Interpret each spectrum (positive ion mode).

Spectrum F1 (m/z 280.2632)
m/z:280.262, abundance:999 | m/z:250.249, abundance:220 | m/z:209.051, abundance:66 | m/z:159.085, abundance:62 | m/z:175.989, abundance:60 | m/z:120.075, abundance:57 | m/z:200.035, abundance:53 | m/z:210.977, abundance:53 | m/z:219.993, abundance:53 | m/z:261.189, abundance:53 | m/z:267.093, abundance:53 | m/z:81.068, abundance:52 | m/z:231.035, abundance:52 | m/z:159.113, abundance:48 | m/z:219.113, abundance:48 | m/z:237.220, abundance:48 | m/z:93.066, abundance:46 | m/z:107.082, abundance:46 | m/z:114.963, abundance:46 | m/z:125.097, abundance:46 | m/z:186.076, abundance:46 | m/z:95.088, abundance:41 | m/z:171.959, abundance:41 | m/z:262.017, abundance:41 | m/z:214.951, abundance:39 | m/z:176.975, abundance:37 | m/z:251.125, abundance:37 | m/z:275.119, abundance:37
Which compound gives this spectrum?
Tentative composition C18H34NO+. Retention 7.4 min.

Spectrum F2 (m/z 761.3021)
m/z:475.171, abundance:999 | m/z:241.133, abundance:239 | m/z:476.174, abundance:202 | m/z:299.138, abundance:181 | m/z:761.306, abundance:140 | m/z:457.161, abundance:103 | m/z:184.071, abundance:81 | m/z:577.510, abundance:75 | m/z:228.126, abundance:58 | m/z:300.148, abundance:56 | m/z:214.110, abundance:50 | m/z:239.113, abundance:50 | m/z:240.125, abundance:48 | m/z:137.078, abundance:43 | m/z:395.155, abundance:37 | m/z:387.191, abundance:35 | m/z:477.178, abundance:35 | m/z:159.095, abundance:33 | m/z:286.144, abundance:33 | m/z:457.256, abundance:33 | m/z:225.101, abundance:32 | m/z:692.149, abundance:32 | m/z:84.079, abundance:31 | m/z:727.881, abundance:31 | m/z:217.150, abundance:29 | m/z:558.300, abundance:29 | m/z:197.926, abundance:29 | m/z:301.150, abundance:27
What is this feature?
[M+H]+ of C39H44N4O12; a weak lead is C=CC1=C(C)C(=Cc2[nH]c(Cc3[nH]c(C=C4NC(=O)C(C)=C4C=C)c(C)c3CCC(=O)O)c(CCC(=O)OC3C(O)OC(C(=O)O)C(O)C3O)c2C)NC1=O or something close to it. Class: Tetrapyrroles and derivatives. Retention 7.4 min.
Ranked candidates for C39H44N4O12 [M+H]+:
0.22 Bilirubin glucuronide, C=CC1=C(C)C(=Cc2[nH]c(Cc3[nH]c(C=C4NC(=O)C(C)=C4C=C)c(C)c3CCC(=O)O)c(CCC(=O)OC3OC(C(=O)O)C(O)C(O)C3O)c2C)NC1=O
0.13 mono(glucosyluronic acid)bilirubin, C=CC1=C(C)C(=Cc2[nH]c(Cc3[nH]c(C=C4NC(=O)C(C)=C4C=C)c(C)c3CCC(=O)OC3OC(C(=O)O)C(O)C(O)C3O)c(CCC(=O)O)c2C)NC1=O
0.12 C=CC1=C(C)C(=Cc2[nH]c(Cc3[nH]c(C=C4NC(=O)C(C)=C4C=C)c(C)c3CCC(=O)O)c(CCC(=O)OC3C(O)OC(C(=O)O)C(O)C3O)c2C)NC1=O
0.04 C=CC1=C(C)C(=Cc2[nH]c(Cc3[nH]c(C=C4NC(=O)C(C)=C4C=C)c(C)c3CCC(=O)OC3C(O)C(O)OC(C(=O)O)C3O)c(CCC(=O)O)c2C)NC1=O
0.03 C=CC1=C(C)C(=Cc2[nH]c(Cc3[nH]c(C=C4NC(=O)C(C)=C4C=C)c(C)c3CCC(=O)O)c(CCC(=O)OC3C(O)C(O)OC(C(=O)O)C3O)c2C)NC1=O
0.46 something else
Peak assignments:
761.306 precursor
300.148 C20H18N3+
299.138 C17H19N2O3+
241.133 C15H17N2O+
239.113 C10H15N4O3+
184.071 C7H10N3O3+

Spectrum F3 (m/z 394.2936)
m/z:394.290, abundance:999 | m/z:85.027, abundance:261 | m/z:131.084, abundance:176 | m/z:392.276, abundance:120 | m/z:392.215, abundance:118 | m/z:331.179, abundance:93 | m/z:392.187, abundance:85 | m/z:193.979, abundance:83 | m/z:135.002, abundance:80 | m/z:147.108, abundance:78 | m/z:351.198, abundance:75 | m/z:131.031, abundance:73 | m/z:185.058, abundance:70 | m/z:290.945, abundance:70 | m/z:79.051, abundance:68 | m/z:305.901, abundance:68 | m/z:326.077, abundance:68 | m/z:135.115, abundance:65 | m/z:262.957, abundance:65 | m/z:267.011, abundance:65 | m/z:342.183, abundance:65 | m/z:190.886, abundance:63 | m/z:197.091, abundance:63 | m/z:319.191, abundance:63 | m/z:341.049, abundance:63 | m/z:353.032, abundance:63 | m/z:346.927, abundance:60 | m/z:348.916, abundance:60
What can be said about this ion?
Tentative composition C23H40NO4+. Retention 7.5 min.

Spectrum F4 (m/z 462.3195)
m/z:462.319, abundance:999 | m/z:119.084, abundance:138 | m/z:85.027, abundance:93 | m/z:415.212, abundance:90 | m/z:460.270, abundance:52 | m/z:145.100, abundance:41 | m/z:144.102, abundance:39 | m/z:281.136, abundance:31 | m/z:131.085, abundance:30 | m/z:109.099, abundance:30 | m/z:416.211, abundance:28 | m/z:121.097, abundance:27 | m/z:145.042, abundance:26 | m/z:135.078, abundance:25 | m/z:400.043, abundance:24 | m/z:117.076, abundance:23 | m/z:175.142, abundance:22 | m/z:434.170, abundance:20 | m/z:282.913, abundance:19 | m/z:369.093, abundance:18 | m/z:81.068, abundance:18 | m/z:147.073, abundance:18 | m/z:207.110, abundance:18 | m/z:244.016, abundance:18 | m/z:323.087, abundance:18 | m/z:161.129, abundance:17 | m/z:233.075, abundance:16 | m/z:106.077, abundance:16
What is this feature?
Tentative composition C27H44NO5+. Retention 7.5 min.

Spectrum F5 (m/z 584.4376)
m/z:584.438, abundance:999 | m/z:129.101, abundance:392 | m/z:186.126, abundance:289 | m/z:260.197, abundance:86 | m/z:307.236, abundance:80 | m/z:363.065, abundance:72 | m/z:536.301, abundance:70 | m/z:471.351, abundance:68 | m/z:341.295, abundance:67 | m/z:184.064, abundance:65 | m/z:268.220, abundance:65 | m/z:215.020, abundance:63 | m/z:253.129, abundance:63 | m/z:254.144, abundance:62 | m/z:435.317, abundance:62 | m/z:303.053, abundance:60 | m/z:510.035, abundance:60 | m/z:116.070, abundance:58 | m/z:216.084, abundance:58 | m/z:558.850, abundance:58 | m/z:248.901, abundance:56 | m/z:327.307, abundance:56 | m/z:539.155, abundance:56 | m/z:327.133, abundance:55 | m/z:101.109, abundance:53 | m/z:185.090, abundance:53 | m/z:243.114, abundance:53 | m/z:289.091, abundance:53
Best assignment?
Low-mass fragments fit 116.070 C5H10NO2+. Retention 7.6 min.

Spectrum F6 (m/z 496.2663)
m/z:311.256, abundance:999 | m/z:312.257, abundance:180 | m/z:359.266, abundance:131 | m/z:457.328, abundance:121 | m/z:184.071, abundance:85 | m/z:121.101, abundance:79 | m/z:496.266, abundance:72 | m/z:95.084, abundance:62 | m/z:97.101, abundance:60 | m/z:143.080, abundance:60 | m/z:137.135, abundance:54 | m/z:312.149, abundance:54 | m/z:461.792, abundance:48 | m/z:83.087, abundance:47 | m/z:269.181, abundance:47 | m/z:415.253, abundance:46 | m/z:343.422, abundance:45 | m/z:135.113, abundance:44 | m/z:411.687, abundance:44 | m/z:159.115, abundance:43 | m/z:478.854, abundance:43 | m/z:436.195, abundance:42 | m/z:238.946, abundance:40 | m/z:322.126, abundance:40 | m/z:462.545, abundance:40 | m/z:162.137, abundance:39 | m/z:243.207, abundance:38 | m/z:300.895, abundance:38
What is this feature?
Probably LPS 16:1, C22H42NO9P, as [M+H]+. Retention 7.7 min.
Peak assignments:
496.266 precursor
322.126 C9H25NO9P+
311.256 C19H35O3+
184.071 C5H15NO4P+
159.115 C12H15+
121.101 C9H13+
97.101 C7H13+
95.084 C7H11+

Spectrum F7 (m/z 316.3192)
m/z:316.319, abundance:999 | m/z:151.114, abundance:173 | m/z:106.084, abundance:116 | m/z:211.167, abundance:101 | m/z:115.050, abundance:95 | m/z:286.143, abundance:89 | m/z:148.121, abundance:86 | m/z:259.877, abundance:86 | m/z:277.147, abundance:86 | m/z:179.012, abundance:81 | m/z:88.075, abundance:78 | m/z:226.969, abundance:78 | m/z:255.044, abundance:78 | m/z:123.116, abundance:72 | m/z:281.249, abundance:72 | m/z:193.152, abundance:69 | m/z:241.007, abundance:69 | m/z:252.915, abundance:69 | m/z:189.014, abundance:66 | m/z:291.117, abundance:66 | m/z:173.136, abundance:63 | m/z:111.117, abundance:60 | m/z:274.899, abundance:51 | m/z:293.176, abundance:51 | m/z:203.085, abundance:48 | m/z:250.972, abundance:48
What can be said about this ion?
Tentative composition C19H42NO2+. A better scan would help confirm this. Retention 7.7 min.

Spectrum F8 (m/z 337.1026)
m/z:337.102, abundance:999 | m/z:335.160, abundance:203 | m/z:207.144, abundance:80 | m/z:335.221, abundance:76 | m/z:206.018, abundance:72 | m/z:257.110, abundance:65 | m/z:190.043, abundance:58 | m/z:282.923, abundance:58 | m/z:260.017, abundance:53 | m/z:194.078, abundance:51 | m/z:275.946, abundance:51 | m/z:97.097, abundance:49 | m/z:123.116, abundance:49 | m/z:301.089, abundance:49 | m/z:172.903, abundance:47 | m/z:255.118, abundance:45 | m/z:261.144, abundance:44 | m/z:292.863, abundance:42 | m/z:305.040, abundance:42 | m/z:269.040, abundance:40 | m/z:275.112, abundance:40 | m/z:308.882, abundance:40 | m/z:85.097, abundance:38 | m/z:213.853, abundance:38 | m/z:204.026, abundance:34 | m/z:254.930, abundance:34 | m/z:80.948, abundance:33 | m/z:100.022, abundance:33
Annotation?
Tentative composition C18H18NaO5+. Another ion of the same compound would help confirm this. Retention 7.8 min.

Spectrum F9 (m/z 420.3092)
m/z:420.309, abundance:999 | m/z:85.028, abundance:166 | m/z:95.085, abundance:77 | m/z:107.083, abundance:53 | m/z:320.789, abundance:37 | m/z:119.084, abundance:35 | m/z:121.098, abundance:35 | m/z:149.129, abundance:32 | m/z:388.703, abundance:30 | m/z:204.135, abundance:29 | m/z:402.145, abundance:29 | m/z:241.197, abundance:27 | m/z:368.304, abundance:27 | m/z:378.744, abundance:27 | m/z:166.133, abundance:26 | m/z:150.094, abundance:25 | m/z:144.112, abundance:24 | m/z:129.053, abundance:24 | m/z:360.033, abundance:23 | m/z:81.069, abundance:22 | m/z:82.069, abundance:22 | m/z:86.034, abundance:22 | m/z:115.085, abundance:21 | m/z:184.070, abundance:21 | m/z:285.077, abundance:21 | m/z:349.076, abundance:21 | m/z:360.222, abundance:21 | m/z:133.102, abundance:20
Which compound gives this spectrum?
Tentative composition C25H42NO4+. Retention 7.8 min.

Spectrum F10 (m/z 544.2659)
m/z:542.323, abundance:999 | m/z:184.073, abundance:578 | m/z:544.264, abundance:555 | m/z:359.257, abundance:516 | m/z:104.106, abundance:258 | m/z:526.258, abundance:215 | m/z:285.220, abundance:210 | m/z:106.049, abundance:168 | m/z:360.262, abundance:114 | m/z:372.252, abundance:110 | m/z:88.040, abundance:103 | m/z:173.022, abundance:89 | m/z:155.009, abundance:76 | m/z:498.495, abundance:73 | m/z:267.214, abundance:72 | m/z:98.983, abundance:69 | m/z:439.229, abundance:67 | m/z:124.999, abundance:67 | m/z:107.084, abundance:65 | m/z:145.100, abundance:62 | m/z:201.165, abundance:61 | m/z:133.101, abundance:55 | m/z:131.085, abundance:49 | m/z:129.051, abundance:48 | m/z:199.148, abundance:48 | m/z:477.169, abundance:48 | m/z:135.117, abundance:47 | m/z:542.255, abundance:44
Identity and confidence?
Tentative composition C26H43NO9P+. Class: Glycerophospholipids. Retention 7.8 min.
Peak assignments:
544.264 precursor
526.258 C26H41NO8P+
372.252 C23H34NO3+
359.257 C23H35O3+
285.220 C20H29O+
199.148 C15H19+
184.073 C5H15NO4P+
155.009 C3H8O5P+
145.100 C11H13+
135.117 C10H15+
133.101 C10H13+
131.085 C10H11+
124.999 C2H6O4P+
107.084 C8H11+
106.049 C3H8NO3+
104.106 C5H14NO+
98.983 H4O4P+
88.040 C3H6NO2+

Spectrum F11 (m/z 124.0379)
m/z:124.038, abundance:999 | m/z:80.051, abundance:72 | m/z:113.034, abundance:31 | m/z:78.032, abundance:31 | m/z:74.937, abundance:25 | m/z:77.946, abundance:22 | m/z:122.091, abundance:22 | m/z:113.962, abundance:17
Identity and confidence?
Tentative composition C6H6NO2+. A better scan would help confirm this. Retention 7.8 min.

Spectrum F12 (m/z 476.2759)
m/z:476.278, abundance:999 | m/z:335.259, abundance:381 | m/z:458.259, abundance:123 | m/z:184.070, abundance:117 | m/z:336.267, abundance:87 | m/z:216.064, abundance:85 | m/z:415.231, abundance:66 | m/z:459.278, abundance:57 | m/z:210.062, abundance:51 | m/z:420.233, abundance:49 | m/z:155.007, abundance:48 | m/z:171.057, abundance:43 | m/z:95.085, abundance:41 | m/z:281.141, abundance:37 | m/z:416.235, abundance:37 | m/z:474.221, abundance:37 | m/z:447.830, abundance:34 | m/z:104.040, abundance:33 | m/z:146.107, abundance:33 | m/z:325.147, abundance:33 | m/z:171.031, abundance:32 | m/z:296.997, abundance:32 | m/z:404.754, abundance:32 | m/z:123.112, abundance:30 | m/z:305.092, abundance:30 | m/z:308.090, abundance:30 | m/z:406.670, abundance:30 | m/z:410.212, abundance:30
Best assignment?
Tentative composition C23H43NO7P+. Class: Glycerophospholipids. Retention 7.8 min.
Peak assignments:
476.278 precursor
336.267 C17H39NO3P+
335.259 C21H35O3+
308.090 C11H19NO7P+
216.064 C12H10NO3+
95.085 C7H11+

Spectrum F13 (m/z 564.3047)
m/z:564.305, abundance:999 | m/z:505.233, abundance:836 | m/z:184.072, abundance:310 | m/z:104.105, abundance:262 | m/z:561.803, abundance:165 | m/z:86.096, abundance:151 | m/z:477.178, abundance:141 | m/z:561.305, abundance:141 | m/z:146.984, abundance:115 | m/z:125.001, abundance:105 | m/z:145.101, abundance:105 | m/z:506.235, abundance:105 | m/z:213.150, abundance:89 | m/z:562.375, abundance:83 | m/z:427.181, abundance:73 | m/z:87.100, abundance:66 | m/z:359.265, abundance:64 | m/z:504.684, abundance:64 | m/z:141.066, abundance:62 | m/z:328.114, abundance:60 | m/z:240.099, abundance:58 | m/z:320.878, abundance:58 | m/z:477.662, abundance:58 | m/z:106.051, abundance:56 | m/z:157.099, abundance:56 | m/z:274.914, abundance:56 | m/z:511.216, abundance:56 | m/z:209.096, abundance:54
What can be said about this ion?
Probably LPC 20:5, C28H48NO7P, as [M+Na]+. Retention 7.8 min.
Peak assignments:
564.305 precursor
505.233 C25H39NaO7P+
427.181 C19H33NaO7P+
359.265 C18H41NaO3P+
209.096 C15H13O+
146.984 C4H4O4P+
145.101 C11H13+
86.096 C5H12N+

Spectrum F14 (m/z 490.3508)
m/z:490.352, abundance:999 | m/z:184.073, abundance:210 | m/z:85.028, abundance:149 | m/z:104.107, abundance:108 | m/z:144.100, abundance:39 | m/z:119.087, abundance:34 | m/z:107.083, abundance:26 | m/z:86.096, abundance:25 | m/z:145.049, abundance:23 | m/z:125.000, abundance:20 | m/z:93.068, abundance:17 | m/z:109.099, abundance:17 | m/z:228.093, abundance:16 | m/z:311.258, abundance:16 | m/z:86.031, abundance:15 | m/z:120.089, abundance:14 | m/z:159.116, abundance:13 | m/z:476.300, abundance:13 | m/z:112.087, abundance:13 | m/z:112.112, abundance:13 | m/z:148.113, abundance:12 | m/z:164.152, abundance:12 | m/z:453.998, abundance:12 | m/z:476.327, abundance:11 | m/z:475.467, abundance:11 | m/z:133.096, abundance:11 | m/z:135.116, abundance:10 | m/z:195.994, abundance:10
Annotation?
Low-mass fragments fit 159.116 C12H15+, 133.096 C5H13N2O2+, 112.112 C7H14N+, 104.107 C5H14NO+, 86.096 C5H12N+, 85.028 C4H5O2+. Commonly read as 104.107 (choline), though other structures fit. Retention 8.0 min.

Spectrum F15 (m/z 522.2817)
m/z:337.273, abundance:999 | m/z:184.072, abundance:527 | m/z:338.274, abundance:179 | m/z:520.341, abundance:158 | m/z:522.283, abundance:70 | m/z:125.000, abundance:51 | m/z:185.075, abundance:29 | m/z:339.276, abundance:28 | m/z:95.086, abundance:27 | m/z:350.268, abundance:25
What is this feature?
Tentatively the lipid LPS 18:2 (C24H44NO9P, [M+H]+). Retention 8.0 min.
Peak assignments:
522.283 precursor
337.273 C21H37O3+
184.072 C5H15NO4P+
125.000 C2H6O4P+

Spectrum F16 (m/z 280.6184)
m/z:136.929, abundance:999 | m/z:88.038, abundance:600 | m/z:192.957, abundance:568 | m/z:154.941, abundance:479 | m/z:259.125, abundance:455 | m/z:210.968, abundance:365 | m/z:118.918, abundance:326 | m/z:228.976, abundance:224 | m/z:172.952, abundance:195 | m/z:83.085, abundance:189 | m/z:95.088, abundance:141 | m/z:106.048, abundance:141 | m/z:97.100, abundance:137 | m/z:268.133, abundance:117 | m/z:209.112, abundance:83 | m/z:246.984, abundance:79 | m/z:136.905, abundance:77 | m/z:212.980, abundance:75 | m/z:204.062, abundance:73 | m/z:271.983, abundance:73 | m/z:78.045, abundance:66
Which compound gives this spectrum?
Reads as inorganic or metal-containing ion. Retention 8.1 min.

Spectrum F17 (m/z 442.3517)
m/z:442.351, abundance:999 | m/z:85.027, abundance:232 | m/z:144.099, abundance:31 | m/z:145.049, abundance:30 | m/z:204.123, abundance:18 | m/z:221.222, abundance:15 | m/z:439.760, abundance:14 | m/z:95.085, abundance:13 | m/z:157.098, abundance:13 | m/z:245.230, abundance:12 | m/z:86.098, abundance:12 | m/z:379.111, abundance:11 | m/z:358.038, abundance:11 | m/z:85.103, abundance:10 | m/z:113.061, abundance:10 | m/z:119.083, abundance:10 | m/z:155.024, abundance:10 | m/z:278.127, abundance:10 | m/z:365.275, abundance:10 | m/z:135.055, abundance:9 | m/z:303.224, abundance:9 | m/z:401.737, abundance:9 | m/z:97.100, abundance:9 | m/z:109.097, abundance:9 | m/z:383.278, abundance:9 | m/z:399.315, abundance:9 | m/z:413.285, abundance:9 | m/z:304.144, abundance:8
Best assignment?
Tentative composition C25H48NO5+. Class: Fatty Acyls. Retention 8.2 min.
Peak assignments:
442.351 precursor
204.123 C9H18NO4+
145.049 C6H9O4+
95.085 C7H11+
85.027 C4H5O2+

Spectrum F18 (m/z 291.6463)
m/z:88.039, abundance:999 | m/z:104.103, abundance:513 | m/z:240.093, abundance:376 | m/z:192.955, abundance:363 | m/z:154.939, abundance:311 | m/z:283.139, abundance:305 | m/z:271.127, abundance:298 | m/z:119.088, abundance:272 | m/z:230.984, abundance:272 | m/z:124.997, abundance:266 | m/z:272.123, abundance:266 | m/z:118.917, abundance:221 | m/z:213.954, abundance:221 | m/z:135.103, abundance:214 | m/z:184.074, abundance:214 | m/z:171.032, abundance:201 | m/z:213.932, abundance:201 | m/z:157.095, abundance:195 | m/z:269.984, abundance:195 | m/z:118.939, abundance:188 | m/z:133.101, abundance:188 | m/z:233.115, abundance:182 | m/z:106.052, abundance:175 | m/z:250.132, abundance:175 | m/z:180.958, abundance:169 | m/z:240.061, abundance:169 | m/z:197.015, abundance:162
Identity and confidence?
Low-mass fragments fit 88.039 C3H6NO2+. Retention 8.2 min.

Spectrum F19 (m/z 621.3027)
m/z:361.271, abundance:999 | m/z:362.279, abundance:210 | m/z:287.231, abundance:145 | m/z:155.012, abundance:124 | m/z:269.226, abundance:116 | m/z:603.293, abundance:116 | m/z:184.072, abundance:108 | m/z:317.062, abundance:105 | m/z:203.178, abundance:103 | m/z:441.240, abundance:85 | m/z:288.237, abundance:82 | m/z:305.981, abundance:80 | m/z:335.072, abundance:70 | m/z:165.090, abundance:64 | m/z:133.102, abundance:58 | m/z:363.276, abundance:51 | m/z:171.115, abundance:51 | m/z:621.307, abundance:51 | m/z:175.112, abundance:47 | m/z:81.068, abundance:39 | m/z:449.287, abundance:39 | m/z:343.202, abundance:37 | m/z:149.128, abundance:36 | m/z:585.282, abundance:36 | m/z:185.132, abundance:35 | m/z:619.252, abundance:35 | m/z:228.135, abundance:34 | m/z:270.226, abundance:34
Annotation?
Probably LPI 20:4, C29H49O12P, as [M+H]+. Retention 8.3 min.
Peak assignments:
621.307 precursor
603.293 C29H48O11P+
441.240 C23H38O6P+
361.271 C23H37O3+
269.226 C20H29+
203.178 C15H23+
175.112 C12H15O+
171.115 C13H15+
165.090 C10H13O2+

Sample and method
Source: Mus musculus
Acquired on: maXis
Health: autism spectrum disorder model
Data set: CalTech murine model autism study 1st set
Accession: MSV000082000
